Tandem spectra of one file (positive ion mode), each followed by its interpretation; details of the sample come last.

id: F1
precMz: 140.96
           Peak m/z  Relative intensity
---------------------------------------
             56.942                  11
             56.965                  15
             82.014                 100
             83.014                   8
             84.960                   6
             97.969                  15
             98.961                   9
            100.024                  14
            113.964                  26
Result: Reads as inorganic or metal-containing ion. This scan alone may not settle the call. It comes off at 0.9 min.

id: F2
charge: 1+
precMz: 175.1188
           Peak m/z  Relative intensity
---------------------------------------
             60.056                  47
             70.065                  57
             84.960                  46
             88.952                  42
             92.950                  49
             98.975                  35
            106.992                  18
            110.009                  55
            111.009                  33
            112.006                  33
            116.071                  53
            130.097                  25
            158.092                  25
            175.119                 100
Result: Low-mass fragments fit 116.071 C5H10NO2+, 70.065 C4H8N+. Commonly read as 70.065 (proline immonium), though other structures fit. It comes off at 1.0 min.

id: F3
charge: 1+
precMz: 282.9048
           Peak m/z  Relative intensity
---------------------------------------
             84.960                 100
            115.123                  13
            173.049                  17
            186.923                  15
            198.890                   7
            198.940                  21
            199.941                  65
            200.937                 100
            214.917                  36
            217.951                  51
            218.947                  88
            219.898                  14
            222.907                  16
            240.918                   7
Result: Reads as inorganic or metal-containing ion. It comes off at 1.0 min.

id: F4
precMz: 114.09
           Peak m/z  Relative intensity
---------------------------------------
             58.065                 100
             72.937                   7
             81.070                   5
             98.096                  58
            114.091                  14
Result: Low-mass fragments fit 98.096 C6H12N+, 58.065 C3H8N+. It comes off at 1.0 min.

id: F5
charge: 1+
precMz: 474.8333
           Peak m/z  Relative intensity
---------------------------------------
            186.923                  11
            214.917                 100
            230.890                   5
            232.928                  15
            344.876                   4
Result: Reads as inorganic or metal-containing ion. It comes off at 0.9 min.

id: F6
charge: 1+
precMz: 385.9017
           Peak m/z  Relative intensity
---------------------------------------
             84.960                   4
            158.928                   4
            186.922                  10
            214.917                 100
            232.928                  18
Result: Reads as inorganic or metal-containing ion. It comes off at 1.0 min.

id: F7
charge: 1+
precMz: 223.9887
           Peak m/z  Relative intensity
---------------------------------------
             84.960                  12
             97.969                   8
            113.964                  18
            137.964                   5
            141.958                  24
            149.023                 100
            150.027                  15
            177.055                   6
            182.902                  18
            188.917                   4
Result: Reads as inorganic or metal-containing ion. It comes off at 1.0 min.

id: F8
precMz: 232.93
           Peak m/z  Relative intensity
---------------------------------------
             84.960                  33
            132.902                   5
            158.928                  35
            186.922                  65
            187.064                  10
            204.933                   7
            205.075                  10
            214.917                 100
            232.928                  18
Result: Reads as inorganic or metal-containing ion. It comes off at 0.9 min.

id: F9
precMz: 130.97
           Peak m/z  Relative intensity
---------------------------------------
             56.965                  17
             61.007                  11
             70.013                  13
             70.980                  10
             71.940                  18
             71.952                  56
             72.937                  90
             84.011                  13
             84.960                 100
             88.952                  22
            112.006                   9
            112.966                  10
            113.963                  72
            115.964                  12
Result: Reads as inorganic or metal-containing ion. It comes off at 0.9 min.

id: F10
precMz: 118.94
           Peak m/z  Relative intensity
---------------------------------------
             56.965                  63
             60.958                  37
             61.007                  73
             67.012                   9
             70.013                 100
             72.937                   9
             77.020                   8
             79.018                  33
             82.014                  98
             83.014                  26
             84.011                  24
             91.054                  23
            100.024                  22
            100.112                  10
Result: No confident match or formula. It comes off at 1.0 min.

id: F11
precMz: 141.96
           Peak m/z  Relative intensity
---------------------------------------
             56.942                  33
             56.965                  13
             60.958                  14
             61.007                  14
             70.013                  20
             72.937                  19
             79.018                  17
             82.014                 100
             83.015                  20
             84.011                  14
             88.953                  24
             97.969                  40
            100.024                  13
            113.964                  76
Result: Probably not a sample metabolite as such: iron adduct ion, FeC3H4NO2+. This scan alone may not settle the call. It comes off at 1.0 min.

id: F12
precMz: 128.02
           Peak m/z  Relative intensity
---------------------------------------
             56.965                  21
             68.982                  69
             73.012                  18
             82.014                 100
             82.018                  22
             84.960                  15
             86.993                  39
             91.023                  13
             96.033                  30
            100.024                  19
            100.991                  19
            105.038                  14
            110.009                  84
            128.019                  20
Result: Probably not a sample metabolite as such: magnesium adduct ion, MgC3H6NO3+. It comes off at 0.9 min.

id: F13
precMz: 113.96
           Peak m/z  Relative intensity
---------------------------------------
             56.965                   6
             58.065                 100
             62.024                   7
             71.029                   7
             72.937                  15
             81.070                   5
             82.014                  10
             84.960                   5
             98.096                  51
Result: Unknown. It comes off at 1.0 min.

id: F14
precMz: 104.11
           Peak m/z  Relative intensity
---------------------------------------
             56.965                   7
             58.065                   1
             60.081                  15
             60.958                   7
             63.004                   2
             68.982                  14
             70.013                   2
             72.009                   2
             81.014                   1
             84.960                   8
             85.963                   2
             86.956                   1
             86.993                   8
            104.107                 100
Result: Unassigned. It comes off at 1.0 min.

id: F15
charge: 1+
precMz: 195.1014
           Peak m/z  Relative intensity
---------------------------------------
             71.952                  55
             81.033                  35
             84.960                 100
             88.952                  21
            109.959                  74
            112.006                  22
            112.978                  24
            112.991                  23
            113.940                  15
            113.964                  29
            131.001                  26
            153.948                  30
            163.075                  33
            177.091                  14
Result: No annotation. It comes off at 0.9 min.

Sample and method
The study covers: Bacteria, Fungi
Mass spectrometer: Q Exactive Plus
Material: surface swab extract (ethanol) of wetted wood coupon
Method: reverse phase LC-MS/MS, Q Exactive Plus
Extract: ethanol swab extract
Project: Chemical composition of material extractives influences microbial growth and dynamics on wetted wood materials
